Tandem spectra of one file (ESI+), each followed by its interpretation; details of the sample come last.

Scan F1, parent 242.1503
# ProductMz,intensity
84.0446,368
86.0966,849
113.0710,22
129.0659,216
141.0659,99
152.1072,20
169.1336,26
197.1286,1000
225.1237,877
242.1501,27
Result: [M+H]+ of C11H19N3O3; a weak lead is CC(C)CC1NC(=O)C(CCC(N)=O)NC1=O or something close to it. Retention time: 1.1 min.
Ranked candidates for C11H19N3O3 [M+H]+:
  0.64 CC(C)CC1NC(=O)C(CCC(N)=O)NC1=O
  0.03 3-(5-butan-2-yl-3,6-dioxopiperazin-2-yl)propanamide, CCC(C)C1NC(=O)C(CCC(N)=O)NC1=O (in silico)
  0.33 none of these
Peak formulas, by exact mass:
  242.1501 C11H20N3O3+ (precursor)
  225.1237 C11H17N2O3+ (loss of NH3)
  197.1286 C10H17N2O2+ (loss of CH3NO)
  141.0659 C6H9N2O2+ (loss of C5H11NO)
  129.0659 C5H9N2O2+ (loss of C6H11NO)
  86.0966 C5H12N+ (loss of C6H8N2O3)
  84.0446 C4H6NO+ (loss of C7H14N2O2)

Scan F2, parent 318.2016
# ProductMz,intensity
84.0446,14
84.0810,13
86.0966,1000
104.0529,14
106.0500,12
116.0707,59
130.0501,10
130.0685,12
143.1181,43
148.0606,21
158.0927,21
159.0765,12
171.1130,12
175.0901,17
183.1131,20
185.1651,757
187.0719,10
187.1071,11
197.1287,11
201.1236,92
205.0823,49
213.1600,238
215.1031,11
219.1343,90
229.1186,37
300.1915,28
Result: [M+H]+ of C14H27N3O5; a weak lead is Ile-Ser-Val, CCC(C)C(N)C(=O)NC(CO)C(=O)NC(C(=O)O)C(C)C or something close to it. Retention time: 0.5 min.
Peak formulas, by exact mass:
  219.1343 C9H19N2O4+ (loss of C5H9NO)
  213.1600 C11H21N2O2+ (loss of C3H7NO3)
  205.0823 C7H13N2O5+ (loss of C7H15N)
  201.1236 C9H17N2O3+ (loss of C5H11NO2)
  185.1651 C10H21N2O+ (loss of C4H7NO4)
  143.1181 C7H15N2O+ (loss of C7H13NO4)
  116.0707 C5H10NO2+
  86.0966 C5H12N+

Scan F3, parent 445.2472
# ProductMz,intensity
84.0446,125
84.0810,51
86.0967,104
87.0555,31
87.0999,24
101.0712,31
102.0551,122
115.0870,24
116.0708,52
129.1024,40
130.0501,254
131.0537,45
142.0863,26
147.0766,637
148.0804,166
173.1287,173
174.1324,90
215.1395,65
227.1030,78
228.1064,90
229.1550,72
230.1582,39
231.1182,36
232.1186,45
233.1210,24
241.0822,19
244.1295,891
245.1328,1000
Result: Fragments with one fitting formula: 173.1287 C8H17N2O2+, 147.0766 C5H11N2O3+, 130.0501 C5H8NO3+, 116.0708 C5H10NO2+, 102.0551 C4H8NO2+, 86.0967 C5H12N+, 84.0810 C5H10N+, 84.0446 C4H6NO+. No confident formula. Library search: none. Retention time: 0.8 min.

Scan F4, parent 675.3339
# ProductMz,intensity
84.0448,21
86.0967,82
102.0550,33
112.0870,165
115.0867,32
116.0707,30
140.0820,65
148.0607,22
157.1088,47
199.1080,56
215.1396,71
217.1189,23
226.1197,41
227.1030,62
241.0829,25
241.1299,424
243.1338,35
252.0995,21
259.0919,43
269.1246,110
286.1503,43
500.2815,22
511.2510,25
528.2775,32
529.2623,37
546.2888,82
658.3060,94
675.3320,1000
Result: Ion C27H47N8O12+, likely [M+H]+ of C27H46N8O12; structure open. Retention time: 0.6 min.
Ranked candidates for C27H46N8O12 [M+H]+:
  0.09 CCC(C)C(NC(=O)C(CCC(=O)O)NC(=O)C(N)CCCNC(=N)N)C(=O)NC(CCC(=O)O)C(=O)NC(CCC(=O)O)C(=O)O (in silico)
  0.08 CC(C)CC(NC(=O)C(CCC(=O)O)NC(=O)C(N)CCCN=C(N)N)C(=O)NC(CCC(=O)O)C(=O)NC(CCC(=O)O)C(=O)O
  0.83 none of these
Peak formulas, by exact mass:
  675.3320 C27H47N8O12+ (precursor)
  658.3060 C27H44N7O12+ (loss of NH3)
  546.2888 C22H40N7O9+ (loss of C5H7NO3)
  529.2623 C22H37N6O9+ (loss of C5H10N2O3)
  269.1246 C11H17N4O4+
  259.0919 C10H15N2O6+
  252.0995 C12H10N7+
  241.1299 C10H17N4O3+
  227.1030 C10H15N2O4+
  226.1197 C10H16N3O3+
  215.1396 C10H19N2O3+
  199.1080 C9H15N2O3+
  157.1088 C6H13N4O+
  148.0607 C5H10NO4+
  140.0820 C6H10N3O+
  116.0707 C5H10NO2+
  115.0867 C5H11N2O+
  112.0870 C5H10N3+
  102.0550 C4H8NO2+
  86.0967 C5H12N+
  84.0448 C4H6NO+

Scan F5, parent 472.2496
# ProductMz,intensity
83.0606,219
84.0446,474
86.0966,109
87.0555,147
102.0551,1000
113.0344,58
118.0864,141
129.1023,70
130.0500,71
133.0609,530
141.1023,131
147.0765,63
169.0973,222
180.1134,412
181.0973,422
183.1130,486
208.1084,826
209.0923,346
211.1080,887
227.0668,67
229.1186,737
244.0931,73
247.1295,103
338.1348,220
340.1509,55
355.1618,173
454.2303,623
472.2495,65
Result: Fragments with one fitting formula: 169.0973 C8H13N2O2+, 147.0765 C5H11N2O3+, 141.1023 C7H13N2O+, 130.0500 C5H8NO3+, 129.1023 C6H13N2O+, 118.0864 C5H12NO2+, 113.0344 C4H5N2O2+, 102.0551 C4H8NO2+, 87.0555 C3H7N2O+, 86.0966 C5H12N+, 84.0446 C4H6NO+, 83.0606 C4H7N2+. No confident formula. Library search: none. Retention time: 1.0 min.

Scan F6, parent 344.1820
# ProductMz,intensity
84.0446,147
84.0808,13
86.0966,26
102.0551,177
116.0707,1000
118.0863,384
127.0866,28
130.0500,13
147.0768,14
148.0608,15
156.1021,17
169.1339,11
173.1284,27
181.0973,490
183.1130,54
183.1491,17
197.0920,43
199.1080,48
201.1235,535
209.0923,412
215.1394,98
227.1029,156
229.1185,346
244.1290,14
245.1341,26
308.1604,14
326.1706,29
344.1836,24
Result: [M+H]+ of C15H25N3O6; probably Glu-Val-Pro, CC(C)C(NC(=O)C(N)CCC(=O)O)C(=O)N1CCCC1C(=O)O or a near isomer. Class: Carboxylic acids and derivatives. Retention time: 0.5 min.
Ranked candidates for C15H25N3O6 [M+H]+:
  0.72 Glu-Val-Pro, CC(C)C(NC(=O)C(N)CCC(=O)O)C(=O)N1CCCC1C(=O)O
  0.28 none of these
Peak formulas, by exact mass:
  344.1836 C15H26N3O6+ (precursor)
  229.1185 C10H17N2O4+ (loss of C5H9NO2)
  227.1029 C10H15N2O4+ (loss of C5H11NO2)
  215.1394 C10H19N2O3+ (loss of C5H7NO3)
  209.0923 C10H13N2O3+ (loss of C5H13NO3)
  201.1235 C9H17N2O3+ (loss of C6H9NO3)
  199.1080 C9H15N2O3+ (loss of C6H11NO3)
  197.0920 C9H13N2O3+ (loss of C6H13NO3)
  183.1130 C9H15N2O2+ (loss of C6H11NO4)
  181.0973 C9H13N2O2+ (loss of C6H13NO4)
  118.0863 C5H12NO2+
  116.0707 C5H10NO2+
  102.0551 C4H8NO2+
  84.0446 C4H6NO+

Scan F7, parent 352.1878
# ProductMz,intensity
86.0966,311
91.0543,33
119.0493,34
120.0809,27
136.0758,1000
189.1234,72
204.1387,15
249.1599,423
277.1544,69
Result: [M+H]+ of C17H25N3O5; a weak lead is Tyr-Leu-Gly, CC(C)CC(NC(=O)C(N)Cc1ccc(O)cc1)C(=O)NCC(=O)O or something close to it. Retention time: 1.1 min.
Ranked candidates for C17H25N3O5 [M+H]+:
  0.40 Tyr-Leu-Gly, CC(C)CC(NC(=O)C(N)Cc1ccc(O)cc1)C(=O)NCC(=O)O
  0.11 Tyr-Ile-Gly, CCC(C)C(NC(=O)C(N)Cc1ccc(O)cc1)C(=O)NCC(=O)O
  0.49 none of these
Peak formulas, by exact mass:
  277.1544 C15H21N2O3+ (loss of C2H5NO2)
  249.1599 C14H21N2O2+ (loss of C3H5NO3)
  189.1234 C8H17N2O3+ (loss of C9H9NO2)
  136.0758 C8H10NO+
  86.0966 C5H12N+

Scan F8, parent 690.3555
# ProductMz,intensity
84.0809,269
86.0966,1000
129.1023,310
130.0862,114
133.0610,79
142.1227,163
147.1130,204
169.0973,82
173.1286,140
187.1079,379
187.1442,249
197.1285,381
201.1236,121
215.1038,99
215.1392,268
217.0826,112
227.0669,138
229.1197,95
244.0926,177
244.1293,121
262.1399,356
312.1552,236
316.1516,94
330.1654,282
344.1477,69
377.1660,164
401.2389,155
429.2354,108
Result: Fragments with one fitting formula: 173.1286 C8H17N2O2+, 169.0973 C8H13N2O2+, 147.1130 C6H15N2O2+, 142.1227 C8H16NO+, 130.0862 C6H12NO2+, 129.1023 C6H13N2O+, 86.0966 C5H12N+, 84.0809 C5H10N+. Tentative formulas, best first: C42H48N3O6+ (96% of fragment height). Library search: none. Retention time: 1.1 min.

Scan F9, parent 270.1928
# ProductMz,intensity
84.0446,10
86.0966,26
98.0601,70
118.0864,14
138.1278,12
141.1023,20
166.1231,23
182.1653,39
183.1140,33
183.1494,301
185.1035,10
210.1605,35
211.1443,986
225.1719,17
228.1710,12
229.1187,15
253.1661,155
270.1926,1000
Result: [M+H]+ of C12H23N5O2; a weak lead is cyclo(L-Leu-Arg), CC(C)CC1NC(=O)C(CCCNC(=N)N)NC1=O or something close to it. Class: Carboxylic acids and derivatives. Retention time: 0.9 min.
Ranked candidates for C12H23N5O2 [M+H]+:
  0.42 cyclo(L-Leu-Arg), CC(C)CC1NC(=O)C(CCCNC(=N)N)NC1=O
  0.08 CCC(C)C1NC(=O)C(CCCNC(=N)N)NC1=O (in silico)
  0.50 none of these
Peak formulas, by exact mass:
  270.1926 C12H24N5O2+ (precursor)
  253.1661 C12H21N4O2+ (loss of NH3)
  211.1443 C11H19N2O2+ (loss of CH5N3)
  183.1494 C10H19N2O+ (loss of C2H5N3O)
  98.0601 C5H8NO+ (loss of C7H16N4O)

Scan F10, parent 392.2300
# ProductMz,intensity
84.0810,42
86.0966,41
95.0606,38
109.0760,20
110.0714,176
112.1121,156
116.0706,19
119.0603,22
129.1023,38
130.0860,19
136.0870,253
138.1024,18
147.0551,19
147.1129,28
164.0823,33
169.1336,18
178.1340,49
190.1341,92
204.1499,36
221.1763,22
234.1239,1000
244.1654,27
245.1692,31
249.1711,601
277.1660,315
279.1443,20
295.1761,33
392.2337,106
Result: Fragments with one fitting formula: 136.0870 C7H10N3+, 112.1121 C7H14N+, 110.0714 C5H8N3+. Tentative formulas, best first: C19H30N5O4+ (97% of fragment height). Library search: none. Retention time: 1.0 min.

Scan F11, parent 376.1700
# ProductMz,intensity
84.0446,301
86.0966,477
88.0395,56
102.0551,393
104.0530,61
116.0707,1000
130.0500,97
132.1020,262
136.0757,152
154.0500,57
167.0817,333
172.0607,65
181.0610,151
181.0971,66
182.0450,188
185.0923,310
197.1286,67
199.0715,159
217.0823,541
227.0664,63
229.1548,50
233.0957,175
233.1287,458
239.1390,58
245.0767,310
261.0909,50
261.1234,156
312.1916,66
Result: Fragments with one fitting formula: 167.0817 C8H11N2O2+, 154.0500 C7H8NO3+, 136.0757 C8H10NO+, 132.1020 C6H14NO2+, 130.0500 C5H8NO3+, 116.0707 C5H10NO2+, 102.0551 C4H8NO2+, 88.0395 C3H6NO2+, 86.0966 C5H12N+, 84.0446 C4H6NO+. Tentative formulas, best first: C13H27N3NaO8+ (83% of fragment height). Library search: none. Retention time: 1.1 min.

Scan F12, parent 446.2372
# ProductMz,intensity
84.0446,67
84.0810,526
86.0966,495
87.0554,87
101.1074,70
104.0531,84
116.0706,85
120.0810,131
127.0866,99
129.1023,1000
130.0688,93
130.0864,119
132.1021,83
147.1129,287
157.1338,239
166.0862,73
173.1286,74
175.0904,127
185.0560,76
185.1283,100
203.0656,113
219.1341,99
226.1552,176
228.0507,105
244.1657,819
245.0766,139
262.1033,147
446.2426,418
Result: Tentative composition C20H33N5NaO5+. Another ion of the same compound would help confirm this. Retention time: 0.6 min.
Peak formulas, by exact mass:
  446.2426 C20H33N5NaO5+ (precursor)
  262.1033 C10H15N4NaO3+•
  244.1657 C11H22N3O3+
  228.0507 C10H9N2NaO3+•
  226.1552 C11H20N3O2+
  219.1341 C9H19N2O4+
  203.0656 C7H11N2O5+
  185.1283 C9H17N2O2+
  185.0560 C7H9N2O4+
  173.1286 C8H17N2O2+
  166.0862 C9H12NO2+
  157.1338 C8H17N2O+
  147.1129 C6H15N2O2+
  132.1021 C6H14NO2+
  130.0864 C6H12NO2+
  129.1023 C6H13N2O+
  127.0866 C6H11N2O+
  120.0810 C8H10N+
  116.0706 C5H10NO2+
  101.1074 C5H13N2+
  87.0554 C3H7N2O+
  86.0966 C5H12N+
  84.0810 C5H10N+
  84.0446 C4H6NO+

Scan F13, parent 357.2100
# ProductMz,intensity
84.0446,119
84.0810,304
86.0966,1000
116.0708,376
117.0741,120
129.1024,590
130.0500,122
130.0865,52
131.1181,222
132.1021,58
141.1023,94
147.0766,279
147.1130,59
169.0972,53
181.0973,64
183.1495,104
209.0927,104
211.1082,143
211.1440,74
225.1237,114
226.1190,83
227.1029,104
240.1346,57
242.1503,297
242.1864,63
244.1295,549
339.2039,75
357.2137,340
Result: Fragments with one fitting formula: 147.1130 C6H15N2O2+, 147.0766 C5H11N2O3+, 141.1023 C7H13N2O+, 132.1021 C6H14NO2+, 131.1181 C6H15N2O+, 130.0865 C6H12NO2+, 130.0500 C5H8NO3+, 129.1024 C6H13N2O+, 116.0708 C5H10NO2+, 86.0966 C5H12N+, 84.0810 C5H10N+, 84.0446 C4H6NO+. No confident formula. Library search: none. Retention time: 0.7 min.

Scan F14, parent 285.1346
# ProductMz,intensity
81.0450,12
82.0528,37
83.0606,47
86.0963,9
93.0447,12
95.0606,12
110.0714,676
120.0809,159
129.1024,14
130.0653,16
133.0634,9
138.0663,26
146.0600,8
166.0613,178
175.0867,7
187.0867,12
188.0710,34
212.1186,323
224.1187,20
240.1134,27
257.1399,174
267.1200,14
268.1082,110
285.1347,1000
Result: [M+H]+ of C15H16N4O2; probably CYCLO(-HIS-PHE), O=C1NC(Cc2cnc[nH]2)C(=O)NC1Cc1ccccc1 or a near isomer. Retention time: 0.9 min.
Ranked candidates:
  0.71 CYCLO(-HIS-PHE), O=C1NC(Cc2cnc[nH]2)C(=O)NC1Cc1ccccc1 as [M+H]+
  0.09 Phe-his, NC(Cc1ccccc1)C(=O)NC(Cc1cnc[nH]1)C(=O)O as [M+H-H2O]+
  0.20 none of these
Peak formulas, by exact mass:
  285.1347 C15H17N4O2+ (precursor)
  268.1082 C15H14N3O2+ (loss of NH3)
  257.1399 C14H17N4O+ (loss of CO)
  240.1134 C14H14N3O+ (loss of CH3NO)
  212.1186 C13H14N3+ (loss of C2H3NO2)
  188.0710 C11H10NO2+ (loss of C4H7N3)
  166.0613 C7H8N3O2+ (loss of C8H9N)
  120.0809 C8H10N+ (loss of C7H7N3O2)
  110.0714 C5H8N3+ (loss of C10H9NO2)
  83.0606 C4H7N2+

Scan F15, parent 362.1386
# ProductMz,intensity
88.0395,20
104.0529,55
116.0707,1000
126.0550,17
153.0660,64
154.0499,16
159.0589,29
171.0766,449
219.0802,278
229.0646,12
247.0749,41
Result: [M+H]+ of C14H23N3O6S; a weak lead is Asp-Met-Pro, CSCCC(NC(=O)C(N)CC(=O)O)C(=O)N1CCCC1C(=O)O or something close to it. Retention time: 1.0 min.
Ranked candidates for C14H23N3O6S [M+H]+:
  0.41 Asp-Met-Pro, CSCCC(NC(=O)C(N)CC(=O)O)C(=O)N1CCCC1C(=O)O
  0.04 Met-Asp-Pro, CSCCC(N)C(=O)NC(CC(=O)O)C(=O)N1CCCC1C(=O)O
  0.55 none of these
Peak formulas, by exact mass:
  247.0749 C9H15N2O4S+ (loss of C5H9NO2)
  219.0802 C8H15N2O3S+ (loss of C6H9NO3)
  171.0766 C7H11N2O3+ (loss of C7H13NO3S)
  153.0660 C7H9N2O2+
  116.0707 C5H10NO2+
  104.0529 C4H10NS+

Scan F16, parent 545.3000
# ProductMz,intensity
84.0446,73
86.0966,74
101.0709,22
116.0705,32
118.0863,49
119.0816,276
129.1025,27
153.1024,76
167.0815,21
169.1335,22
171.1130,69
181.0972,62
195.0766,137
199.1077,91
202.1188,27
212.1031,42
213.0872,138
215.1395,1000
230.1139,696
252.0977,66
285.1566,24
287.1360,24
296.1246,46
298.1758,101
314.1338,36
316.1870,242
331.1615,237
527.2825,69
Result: Fragments with one fitting formula: 171.1130 C8H15N2O2+, 153.1024 C8H13N2O+, 119.0816 C4H11N2O2+, 86.0966 C5H12N+, 84.0446 C4H6NO+. No confident formula. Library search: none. Retention time: 1.0 min.

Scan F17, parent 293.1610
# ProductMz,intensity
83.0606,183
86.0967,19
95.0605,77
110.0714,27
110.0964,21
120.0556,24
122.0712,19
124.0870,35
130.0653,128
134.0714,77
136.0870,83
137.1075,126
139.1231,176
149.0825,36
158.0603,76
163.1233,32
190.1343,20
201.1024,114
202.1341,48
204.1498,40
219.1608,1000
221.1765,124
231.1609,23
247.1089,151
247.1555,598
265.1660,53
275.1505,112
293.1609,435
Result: The ion is C14H21N4O3+. Class: Carboxylic acids and derivatives. A better scan would help confirm this. Retention time: 0.9 min.
Peak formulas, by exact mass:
  293.1609 C14H21N4O3+ (precursor)
  275.1505 C14H19N4O2+ (loss of H2O)
  265.1660 C13H21N4O2+ (loss of CO)
  247.1555 C13H19N4O+ (loss of CH2O2)
  247.1089 C13H15N2O3+ (loss of CH6N2)
  221.1765 C12H21N4+ (loss of C2O3)
  219.1608 C12H19N4+ (loss of C2H2O3)
  204.1498 C12H18N3+ (loss of C2H3NO3)
  202.1341 C12H16N3+ (loss of C2H5NO3)
  201.1024 C12H13N2O+ (loss of C2H8N2O2)
  158.0603 C10H8NO+ (loss of C4H13N3O2)
  139.1231 C8H15N2+ (loss of C6H6N2O3)
  137.1075 C8H13N2+ (loss of C6H8N2O3)
  136.0870 C7H10N3+ (loss of C7H11NO3)
  134.0714 C7H8N3+ (loss of C7H13NO3)
  130.0653 C9H8N+ (loss of C5H13N3O3)
  95.0605 C5H7N2+ (loss of C9H14N2O3)
  83.0606 C4H7N2+

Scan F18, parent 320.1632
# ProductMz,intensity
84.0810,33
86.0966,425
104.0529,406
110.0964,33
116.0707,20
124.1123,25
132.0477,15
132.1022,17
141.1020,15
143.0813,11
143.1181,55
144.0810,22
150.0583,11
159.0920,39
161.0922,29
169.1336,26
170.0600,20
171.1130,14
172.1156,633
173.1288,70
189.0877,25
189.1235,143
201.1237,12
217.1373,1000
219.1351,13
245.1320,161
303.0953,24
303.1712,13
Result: [M+H]+ of C13H25N3O4S; a weak lead is Met-Leu-Gly, CSCCC(N)C(=O)NC(CC(C)C)C(=O)NCC(=O)O or something close to it. Retention time: 1.0 min.
Ranked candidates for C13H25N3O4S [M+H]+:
  0.18 Met-Leu-Gly, CSCCC(N)C(=O)NC(CC(C)C)C(=O)NCC(=O)O
  0.11 Met-Ile-Gly, CCC(C)C(NC(=O)C(N)CCSC)C(=O)NCC(=O)O
  0.71 none of these
Peak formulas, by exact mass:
  245.1320 C11H21N2O2S+ (loss of C2H5NO2)
  217.1373 C10H21N2OS+ (loss of C3H5NO3)
  189.1235 C8H17N2O3+ (loss of C5H9NOS)
  173.1288 C8H17N2O2+ (loss of C5H9NO2S)
  172.1156 C9H18NS+ (loss of C4H8N2O4)
  143.1181 C7H15N2O+ (loss of C6H11NO3S)
  104.0529 C4H10NS+
  86.0966 C5H12N+

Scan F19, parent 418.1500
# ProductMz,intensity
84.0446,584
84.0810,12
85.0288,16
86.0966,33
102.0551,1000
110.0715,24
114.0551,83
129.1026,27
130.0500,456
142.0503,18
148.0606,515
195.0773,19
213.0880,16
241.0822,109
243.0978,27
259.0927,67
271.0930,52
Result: Fragments with one fitting formula: 148.0606 C5H10NO4+, 130.0500 C5H8NO3+, 114.0551 C5H8NO2+, 102.0551 C4H8NO2+, 84.0446 C4H6NO+. No confident formula. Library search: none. Retention time: 0.7 min.

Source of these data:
Sample origin: Bacillus cereus
MS platform: Q Exactive
Preparation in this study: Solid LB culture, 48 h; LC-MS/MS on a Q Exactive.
Run details: medium: LB agar; time: 48 h; genotype: wild type; strain: AH187
Data set: Baccereus
